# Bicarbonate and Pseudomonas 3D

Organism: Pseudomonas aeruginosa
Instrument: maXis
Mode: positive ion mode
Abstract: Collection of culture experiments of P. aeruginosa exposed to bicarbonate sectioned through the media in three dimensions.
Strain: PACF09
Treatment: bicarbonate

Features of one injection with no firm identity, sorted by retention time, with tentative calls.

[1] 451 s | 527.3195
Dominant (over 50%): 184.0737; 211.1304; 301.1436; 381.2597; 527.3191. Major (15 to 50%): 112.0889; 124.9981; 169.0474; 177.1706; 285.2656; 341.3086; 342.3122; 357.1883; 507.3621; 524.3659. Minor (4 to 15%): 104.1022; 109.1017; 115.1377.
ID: Precursor loses C6H10O4 to 381.2597. Fragments with one fitting formula: 109.1017 C8H13+.

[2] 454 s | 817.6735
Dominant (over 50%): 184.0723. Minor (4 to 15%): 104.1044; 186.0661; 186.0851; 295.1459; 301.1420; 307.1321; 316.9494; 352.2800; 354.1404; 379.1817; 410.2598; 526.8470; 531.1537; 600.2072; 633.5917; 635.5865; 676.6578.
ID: Ion formula probably C46H94N2O7P+. This scan alone may not settle the call. Estimated probability 0.72.
Peaks: 184.0723 = C5H15NO4P+ | 676.6578 = C44H86NO3+

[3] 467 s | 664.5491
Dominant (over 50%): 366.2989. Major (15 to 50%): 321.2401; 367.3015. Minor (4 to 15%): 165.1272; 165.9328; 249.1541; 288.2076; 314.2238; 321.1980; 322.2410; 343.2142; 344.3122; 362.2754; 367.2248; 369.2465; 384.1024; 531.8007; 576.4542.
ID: Ion formula probably C40H74NO6+. This scan alone may not settle the call. Estimated probability 0.81.
Peaks: 165.1272 = C11H17O+ | 321.2401 = C20H33O3+ | 366.2989 = C22H40NO3+

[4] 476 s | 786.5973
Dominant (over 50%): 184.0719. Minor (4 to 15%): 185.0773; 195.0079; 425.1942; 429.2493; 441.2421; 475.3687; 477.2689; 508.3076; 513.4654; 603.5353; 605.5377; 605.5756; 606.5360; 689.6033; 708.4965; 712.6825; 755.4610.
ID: Ion formula probably C44H85NO8P+. Estimated probability 0.81.
Peaks: 184.0719 = C5H15NO4P+ | 513.4654 = C35H61O2+ | 603.5353 = C39H71O4+ | 689.6033 = C44H81O5+ (loss of H4NO3P)

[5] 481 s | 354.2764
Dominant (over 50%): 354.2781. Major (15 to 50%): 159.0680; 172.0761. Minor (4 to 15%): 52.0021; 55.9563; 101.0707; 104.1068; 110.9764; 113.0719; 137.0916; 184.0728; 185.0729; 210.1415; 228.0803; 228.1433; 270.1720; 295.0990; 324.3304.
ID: Ion formula probably C24H36NO+. This scan alone may not settle the call.

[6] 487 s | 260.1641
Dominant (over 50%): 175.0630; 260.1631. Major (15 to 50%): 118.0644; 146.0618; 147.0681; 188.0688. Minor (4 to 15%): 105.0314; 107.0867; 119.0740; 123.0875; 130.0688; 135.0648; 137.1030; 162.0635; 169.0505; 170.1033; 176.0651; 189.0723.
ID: [M+H]+ of C16H21NO2; probably 2-heptyl-3-hydroxy-4(1H)-Quinolone, CCCCCCCc1nc2ccccc2c(O)c1O or a near isomer. Likely class: Quinolines and derivatives. Estimated probability 0.74.
Peaks: 118.0644 = C8H8N+ | 119.0740 = C8H9N+• | 147.0681 = C9H9NO+• | 175.0630 = C10H9NO2+• | 188.0688 = C11H10NO2+ (loss of C5H12) | 260.1631 = C16H22NO2+ (precursor)
Ranked candidates for C16H21NO2 [M+H]+: 2-heptyl-3-hydroxy-4(1H)-Quinolone, CCCCCCCc1nc2ccccc2c(O)c1O 43% | not listed 57%

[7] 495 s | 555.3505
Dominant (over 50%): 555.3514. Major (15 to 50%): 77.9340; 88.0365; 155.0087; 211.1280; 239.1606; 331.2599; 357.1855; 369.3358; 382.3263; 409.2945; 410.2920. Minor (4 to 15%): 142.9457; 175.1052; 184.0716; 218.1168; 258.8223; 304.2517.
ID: The ion is C28H52NaO9+. This scan alone may not settle the call.

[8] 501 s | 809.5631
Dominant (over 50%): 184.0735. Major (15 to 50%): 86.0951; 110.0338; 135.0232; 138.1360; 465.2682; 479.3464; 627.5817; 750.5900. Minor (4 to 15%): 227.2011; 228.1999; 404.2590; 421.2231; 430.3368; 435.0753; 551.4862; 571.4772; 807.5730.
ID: Fragments with one fitting formula: 110.0338 C4H4N3O+, 86.0951 C5H12N+.

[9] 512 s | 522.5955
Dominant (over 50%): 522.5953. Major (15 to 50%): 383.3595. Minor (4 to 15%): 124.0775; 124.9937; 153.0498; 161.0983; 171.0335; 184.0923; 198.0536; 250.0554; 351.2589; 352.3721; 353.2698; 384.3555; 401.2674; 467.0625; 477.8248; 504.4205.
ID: Ion formula probably C36H76N+. This scan alone may not settle the call. Much of the strong signal is not assigned to this ion.

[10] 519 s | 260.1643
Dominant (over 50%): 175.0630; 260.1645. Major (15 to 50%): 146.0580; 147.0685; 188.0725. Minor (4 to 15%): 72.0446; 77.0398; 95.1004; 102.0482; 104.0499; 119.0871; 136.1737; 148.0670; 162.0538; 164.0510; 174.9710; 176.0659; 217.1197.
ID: [M+H]+ of C16H21NO2; best candidate, uncertain: 2-heptyl-3-hydroxy-4(1H)-Quinolone, CCCCCCCc1nc2ccccc2c(O)c1O. Estimated probability 0.54.
Peaks: 72.0446 = C3H6NO+ | 104.0499 = C7H6N+ | 147.0685 = C9H9NO+• | 162.0538 = C9H8NO2+ (loss of C7H14) | 175.0630 = C10H9NO2+• | 260.1645 = C16H22NO2+ (precursor)
Ranked candidates for C16H21NO2 [M+H]+: 2-heptyl-3-hydroxy-4(1H)-Quinolone, CCCCCCCc1nc2ccccc2c(O)c1O 54% | not listed 46%

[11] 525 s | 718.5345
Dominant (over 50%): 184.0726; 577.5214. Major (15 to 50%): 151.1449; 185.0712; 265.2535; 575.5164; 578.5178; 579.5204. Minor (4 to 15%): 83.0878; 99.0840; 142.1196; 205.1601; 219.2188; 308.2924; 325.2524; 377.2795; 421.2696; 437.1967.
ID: Ion formula probably C39H77NO8P+. Estimated probability 0.80.
Peaks: 184.0726 = C5H15NO4P+ | 265.2535 = C18H33O+ | 308.2924 = C20H38NO+ | 325.2524 = C23H33O+ | 377.2795 = C20H42O4P+ | 421.2696 = C21H42O6P+ | 575.5164 = C34H72O4P+ | 577.5214 = C37H69O4+

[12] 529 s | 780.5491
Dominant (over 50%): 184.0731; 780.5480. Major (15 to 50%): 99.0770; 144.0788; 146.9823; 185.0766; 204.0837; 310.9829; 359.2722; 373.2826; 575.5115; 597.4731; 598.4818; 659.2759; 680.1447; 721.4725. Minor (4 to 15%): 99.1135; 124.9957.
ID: A weak lead: PC 36:5, C44H78NO8P, [M+H]+.

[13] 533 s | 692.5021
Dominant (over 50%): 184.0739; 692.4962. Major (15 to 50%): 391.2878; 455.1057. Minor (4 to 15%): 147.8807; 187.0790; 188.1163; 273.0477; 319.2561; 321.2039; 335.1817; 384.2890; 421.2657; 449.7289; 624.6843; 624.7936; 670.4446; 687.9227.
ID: A weak lead: LPC 32:5, C40H72NO7P, [M+H-H2O]+.

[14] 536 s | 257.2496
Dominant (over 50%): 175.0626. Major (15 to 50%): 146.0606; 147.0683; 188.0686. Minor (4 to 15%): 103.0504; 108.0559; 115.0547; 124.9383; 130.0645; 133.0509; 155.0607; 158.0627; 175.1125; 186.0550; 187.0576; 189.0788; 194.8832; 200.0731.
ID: Not annotated.

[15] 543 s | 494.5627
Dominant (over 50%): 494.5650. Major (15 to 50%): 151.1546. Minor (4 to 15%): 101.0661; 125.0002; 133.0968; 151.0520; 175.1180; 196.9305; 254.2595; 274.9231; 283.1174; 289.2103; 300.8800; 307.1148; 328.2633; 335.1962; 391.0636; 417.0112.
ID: Ion formula probably C34H72N+. This scan alone may not settle the call. Much of the strong signal is not assigned to this ion.

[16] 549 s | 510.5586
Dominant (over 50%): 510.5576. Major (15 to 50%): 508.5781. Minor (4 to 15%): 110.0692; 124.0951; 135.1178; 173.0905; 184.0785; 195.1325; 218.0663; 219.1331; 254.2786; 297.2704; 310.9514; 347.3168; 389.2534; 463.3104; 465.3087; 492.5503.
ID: Ion formula probably C34H72NO+. This scan alone may not settle the call. Much of the strong signal is not assigned to this ion.

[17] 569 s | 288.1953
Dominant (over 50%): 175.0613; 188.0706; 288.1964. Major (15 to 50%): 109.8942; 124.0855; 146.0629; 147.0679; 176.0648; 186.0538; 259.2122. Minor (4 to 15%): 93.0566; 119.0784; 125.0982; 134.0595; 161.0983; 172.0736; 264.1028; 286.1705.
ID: The ion is C18H26NO2+.

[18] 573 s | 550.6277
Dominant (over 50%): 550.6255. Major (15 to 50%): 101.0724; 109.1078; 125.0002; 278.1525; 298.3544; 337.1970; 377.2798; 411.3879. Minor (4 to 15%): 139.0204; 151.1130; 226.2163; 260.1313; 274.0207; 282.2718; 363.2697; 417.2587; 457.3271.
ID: Ion formula probably C38H80N+. This scan alone may not settle the call. Much of the strong signal is not assigned to this ion.

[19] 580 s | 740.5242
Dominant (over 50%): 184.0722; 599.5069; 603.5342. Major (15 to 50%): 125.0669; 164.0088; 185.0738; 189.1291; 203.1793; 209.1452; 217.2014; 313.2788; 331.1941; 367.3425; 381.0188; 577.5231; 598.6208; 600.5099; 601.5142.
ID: Ion formula probably C41H75NO8P+. Likely class: Glycerophospholipids. Estimated probability 0.74.
Peaks: 184.0722 = C5H15NO4P+ | 203.1793 = C15H23+ | 331.1941 = C23H25NO+• | 577.5231 = C40H67NO+• | 599.5069 = C39H67O4+ | 603.5342 = C39H71O4+

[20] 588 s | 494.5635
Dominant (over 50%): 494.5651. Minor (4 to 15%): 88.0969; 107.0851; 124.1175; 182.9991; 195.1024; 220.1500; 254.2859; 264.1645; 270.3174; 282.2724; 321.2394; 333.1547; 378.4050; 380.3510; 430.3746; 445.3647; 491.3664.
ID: Ion formula probably C34H72N+. This scan alone may not settle the call.

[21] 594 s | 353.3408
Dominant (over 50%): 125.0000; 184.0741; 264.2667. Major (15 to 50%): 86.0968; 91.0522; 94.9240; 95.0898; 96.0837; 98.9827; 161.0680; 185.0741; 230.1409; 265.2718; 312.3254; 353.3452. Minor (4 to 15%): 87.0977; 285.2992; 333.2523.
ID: Fragments with one fitting formula: 86.0968 C5H12N+.

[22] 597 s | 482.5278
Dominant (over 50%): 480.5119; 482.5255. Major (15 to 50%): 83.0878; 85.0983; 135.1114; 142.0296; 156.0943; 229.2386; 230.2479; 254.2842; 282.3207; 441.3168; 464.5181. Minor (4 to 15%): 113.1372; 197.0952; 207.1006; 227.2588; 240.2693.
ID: The ion is C32H68NO+. This scan alone may not settle the call.

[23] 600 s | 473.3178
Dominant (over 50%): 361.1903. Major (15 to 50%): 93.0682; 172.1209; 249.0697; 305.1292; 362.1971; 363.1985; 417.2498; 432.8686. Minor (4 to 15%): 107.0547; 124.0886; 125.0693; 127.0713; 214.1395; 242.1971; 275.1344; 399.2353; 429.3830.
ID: Ion formula probably C29H46O3P+. This scan alone may not settle the call. Much of the strong signal is not assigned to this ion.

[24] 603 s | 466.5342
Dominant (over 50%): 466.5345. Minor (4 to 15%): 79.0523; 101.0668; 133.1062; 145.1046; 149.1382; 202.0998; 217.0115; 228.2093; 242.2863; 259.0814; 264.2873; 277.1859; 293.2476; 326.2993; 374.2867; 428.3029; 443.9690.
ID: Ion formula probably C32H68N+.

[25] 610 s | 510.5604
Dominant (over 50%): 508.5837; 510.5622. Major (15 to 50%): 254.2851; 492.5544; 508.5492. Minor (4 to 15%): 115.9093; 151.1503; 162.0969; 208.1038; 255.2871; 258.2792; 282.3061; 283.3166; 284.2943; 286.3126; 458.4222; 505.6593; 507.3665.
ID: Ion formula probably C34H72NO+.
